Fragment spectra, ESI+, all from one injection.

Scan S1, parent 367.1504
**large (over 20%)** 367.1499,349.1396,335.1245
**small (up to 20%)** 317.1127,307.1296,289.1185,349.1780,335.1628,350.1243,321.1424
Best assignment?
Tentative composition C17H23N2O7+. RT 3.4 min.
Peaks:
289.1185 C15H17N2O4+ loss of C2H6O3
307.1296 C15H19N2O5+ loss of C2H4O2
317.1127 C16H17N2O5+ loss of CH6O2
335.1245 C16H19N2O6+ loss of CH4O
349.1396 C17H21N2O6+ loss of H2O
350.1243 C17H20NO7+ loss of NH3
367.1499 C17H23N2O7+ (precursor)

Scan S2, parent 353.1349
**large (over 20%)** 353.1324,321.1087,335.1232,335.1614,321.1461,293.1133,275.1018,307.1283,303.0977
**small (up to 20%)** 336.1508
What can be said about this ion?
Tentative composition C16H21N2O7+. RT 3.3 min.
Peaks:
293.1133 C14H17N2O5+ loss of C2H4O2
303.0977 C15H15N2O5+ loss of CH6O2
307.1283 C15H19N2O5+ loss of CH2O2
321.1087 C15H17N2O6+ loss of CH4O
335.1232 C16H19N2O6+ loss of H2O
353.1324 C16H21N2O7+ (precursor)

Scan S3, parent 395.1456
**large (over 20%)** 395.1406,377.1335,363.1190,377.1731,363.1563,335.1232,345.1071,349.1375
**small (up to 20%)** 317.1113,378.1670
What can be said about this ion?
Ion C18H23N2O8+, likely [M+H]+ of C18H22N2O8; structure open. RT 3.4 min.
Peaks:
317.1113 C13H19NO8+•
335.1232 C16H19N2O6+ loss of C2H4O2
363.1190 C17H19N2O7+ loss of CH4O

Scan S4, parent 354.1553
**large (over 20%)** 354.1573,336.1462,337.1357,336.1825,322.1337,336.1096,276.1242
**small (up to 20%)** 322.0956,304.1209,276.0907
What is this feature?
Tentative composition C17H24NO7+. The call may need more than this one scan. RT 3.5 min.

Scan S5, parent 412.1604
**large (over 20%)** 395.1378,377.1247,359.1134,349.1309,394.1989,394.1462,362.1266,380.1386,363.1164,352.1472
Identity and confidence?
The ion is C19H26NO9+. RT 3.5 min.

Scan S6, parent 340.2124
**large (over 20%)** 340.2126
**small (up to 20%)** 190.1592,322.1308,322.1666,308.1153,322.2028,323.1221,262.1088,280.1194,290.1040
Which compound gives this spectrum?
Tentative composition C18H30NO5+. This ion alone may not settle the call. RT 3.3 min.

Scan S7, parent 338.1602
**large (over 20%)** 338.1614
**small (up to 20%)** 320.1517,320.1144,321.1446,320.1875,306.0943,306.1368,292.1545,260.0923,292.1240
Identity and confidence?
Tentative composition C17H24NO6+. RT 3.3 min.

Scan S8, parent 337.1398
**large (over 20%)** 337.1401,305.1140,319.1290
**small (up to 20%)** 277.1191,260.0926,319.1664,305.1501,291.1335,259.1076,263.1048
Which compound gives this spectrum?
Tentative composition C16H21N2O6+. RT 3.4 min.
Peaks:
259.1076 C14H15N2O3+ loss of C2H6O3
260.0926 C14H14NO4+ loss of C2H7NO2
277.1191 C14H17N2O4+ loss of C2H4O2
291.1335 C15H19N2O4+ loss of CH2O2
305.1140 C15H17N2O5+ loss of CH4O
319.1290 C16H19N2O5+ loss of H2O
337.1401 C16H21N2O6+ (precursor)

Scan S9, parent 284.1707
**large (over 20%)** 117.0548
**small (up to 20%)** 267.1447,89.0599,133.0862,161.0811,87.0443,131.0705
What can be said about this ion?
Tentatively COC(=O)COCCOCCOCCOCCO (C11H22O7, [M+NH4]+). RT 3.4 min.
Structure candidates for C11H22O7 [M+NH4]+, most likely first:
COC(=O)COCCOCCOCCOCCO, p=0.69
not listed, p=0.31
Peaks:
89.0599 C4H9O2+
117.0548 C5H9O3+
133.0862 C6H13O3+
267.1447 C11H23O7+ loss of NH3

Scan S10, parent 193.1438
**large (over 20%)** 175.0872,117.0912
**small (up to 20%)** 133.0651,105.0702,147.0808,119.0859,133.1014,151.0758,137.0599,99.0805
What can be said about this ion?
Ion C9H21O4+, likely [M+H]+ of C9H20O4; structure open. Much of the strong signal is not assigned to this ion. RT 3.5 min.

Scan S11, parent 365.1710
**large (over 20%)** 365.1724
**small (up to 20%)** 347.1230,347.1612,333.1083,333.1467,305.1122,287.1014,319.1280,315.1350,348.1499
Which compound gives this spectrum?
Tentative composition C18H25N2O6+. This ion alone may not settle the call. RT 3.4 min.

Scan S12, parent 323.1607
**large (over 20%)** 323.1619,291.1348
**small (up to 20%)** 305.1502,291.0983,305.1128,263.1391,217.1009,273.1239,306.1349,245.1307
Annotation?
Tentative composition C16H23N2O5+. RT 3.4 min.
Peaks:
263.1391 C14H19N2O3+ loss of C2H4O2
273.1239 C15H17N2O3+ loss of CH6O2
291.1348 C15H19N2O4+ loss of CH4O
305.1502 C16H21N2O4+ loss of H2O
306.1349 C16H20NO5+ loss of NH3
323.1619 C16H23N2O5+ (precursor)

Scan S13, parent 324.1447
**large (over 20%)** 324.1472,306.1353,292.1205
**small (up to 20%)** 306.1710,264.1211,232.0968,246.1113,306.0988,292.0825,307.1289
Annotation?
Ion C16H22NO6+, likely [M+H]+ of C16H21NO6; structure open. RT 3.5 min.

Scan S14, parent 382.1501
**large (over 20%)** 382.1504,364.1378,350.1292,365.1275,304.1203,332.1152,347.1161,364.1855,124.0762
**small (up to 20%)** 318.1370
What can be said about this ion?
Tentative composition C18H24NO8+. A better scan would help confirm this. RT 3.4 min.

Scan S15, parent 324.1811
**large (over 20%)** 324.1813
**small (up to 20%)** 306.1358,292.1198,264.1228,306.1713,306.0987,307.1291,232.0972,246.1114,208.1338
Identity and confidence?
Likely calcium adduct ion: CaC11H30N3O5+. RT 3.3 min.

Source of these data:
Source given for the study: environmental samples
Mass spectrometer: Q Exactive
Material: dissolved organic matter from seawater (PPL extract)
Setting: Station M
Extract: solid phase extraction (PPL), methanol
Method: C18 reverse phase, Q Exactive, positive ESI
Study: Lab ETNP 2017 and 2018
Tags: DOM, marine metabolomes
